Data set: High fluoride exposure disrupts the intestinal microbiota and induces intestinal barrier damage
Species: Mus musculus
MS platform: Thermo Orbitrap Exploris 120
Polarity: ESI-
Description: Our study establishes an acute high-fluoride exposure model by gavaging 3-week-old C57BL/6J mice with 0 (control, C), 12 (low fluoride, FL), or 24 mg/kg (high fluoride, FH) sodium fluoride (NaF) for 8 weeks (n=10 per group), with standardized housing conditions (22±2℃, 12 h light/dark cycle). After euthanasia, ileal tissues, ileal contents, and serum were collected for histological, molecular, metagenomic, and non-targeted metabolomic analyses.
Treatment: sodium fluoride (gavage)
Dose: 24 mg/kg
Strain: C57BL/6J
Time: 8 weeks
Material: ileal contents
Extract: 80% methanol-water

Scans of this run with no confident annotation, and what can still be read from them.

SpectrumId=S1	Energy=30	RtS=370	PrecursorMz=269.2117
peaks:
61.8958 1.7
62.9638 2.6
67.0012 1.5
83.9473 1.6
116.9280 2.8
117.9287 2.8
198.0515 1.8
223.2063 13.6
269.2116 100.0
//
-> Ion formula C16H29O3-; adduct and structure open.

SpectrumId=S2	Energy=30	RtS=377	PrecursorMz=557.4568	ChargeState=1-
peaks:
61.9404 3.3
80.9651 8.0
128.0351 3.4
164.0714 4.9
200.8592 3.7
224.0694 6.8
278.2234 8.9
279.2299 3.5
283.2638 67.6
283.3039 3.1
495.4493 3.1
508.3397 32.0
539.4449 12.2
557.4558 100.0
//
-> Tentatively the lipid FA 36:5;O2 (C36H62O4, [M-H]-). A better scan would help confirm this. Estimated probability 0.55.
Peaks: 283.2638 C18H35O2-; 539.4449 C36H59O3- (H2O lost); 557.4558 C36H61O4- (precursor)

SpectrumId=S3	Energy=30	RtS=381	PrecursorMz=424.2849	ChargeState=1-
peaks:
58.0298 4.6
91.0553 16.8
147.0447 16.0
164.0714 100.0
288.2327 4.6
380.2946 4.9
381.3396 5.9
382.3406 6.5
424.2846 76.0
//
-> Tentatively the lipid FA 18:3 amide of phenylalanine (C27H39NO3, [M-H]-). Estimated probability 0.59.
Peaks: 58.0298 C2H4NO-; 91.0553 C7H7-; 147.0447 C9H7O2-; 164.0714 C9H10NO2-; 288.2327 C19H30NO-; 380.2946 C26H38NO- (CO2 lost); 424.2846 C27H38NO3- (precursor)

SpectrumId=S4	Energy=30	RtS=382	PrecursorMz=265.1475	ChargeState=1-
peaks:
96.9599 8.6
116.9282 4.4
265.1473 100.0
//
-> Dodecyl sulfate, CCCCCCCCCCCCOS(=O)(=O)O or a close isomer (C12H26O4S, [M-H]-). Class: Organic sulfuric acids and derivatives. Estimated probability 0.91.
Peaks: 96.9599 HO4S-; 265.1473 C12H25O4S- (precursor)
Ranked candidates for C12H26O4S [M-H]-: Dodecyl sulfate, CCCCCCCCCCCCOS(=O)(=O)O (0.91); not listed (0.09)

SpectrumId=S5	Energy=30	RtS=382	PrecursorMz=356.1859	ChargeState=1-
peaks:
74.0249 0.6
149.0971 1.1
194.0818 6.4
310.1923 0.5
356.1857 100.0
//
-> Best ion formula, uncertain: C21H26NO4-. Estimated probability 0.65.
Peaks: 74.0249 C2H4NO2-; 149.0971 C10H13O-; 194.0818 C10H12NO3-; 356.1857 C21H26NO4- (precursor)

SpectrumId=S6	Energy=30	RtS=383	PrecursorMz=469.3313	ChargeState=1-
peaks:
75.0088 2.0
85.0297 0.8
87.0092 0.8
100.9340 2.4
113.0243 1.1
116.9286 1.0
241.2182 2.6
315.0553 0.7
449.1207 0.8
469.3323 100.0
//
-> Ion formula C30H45O4-; adduct and structure open. A better scan would help confirm this.

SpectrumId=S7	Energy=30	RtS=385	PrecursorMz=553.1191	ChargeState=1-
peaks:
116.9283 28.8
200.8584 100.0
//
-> Reads as inorganic or metal-containing ion. Estimated probability 0.80.

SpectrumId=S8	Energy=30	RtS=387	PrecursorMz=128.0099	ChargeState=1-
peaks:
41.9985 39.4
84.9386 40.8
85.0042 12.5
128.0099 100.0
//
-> Ion formula C3H2N3O3-; adduct and structure open. Estimated probability 1.00.
Peaks: 41.9985 CNO- (C2H2N2O2 lost); 85.0042 C2HN2O2- (HNCO lost); 128.0099 C3H2N3O3- (precursor)
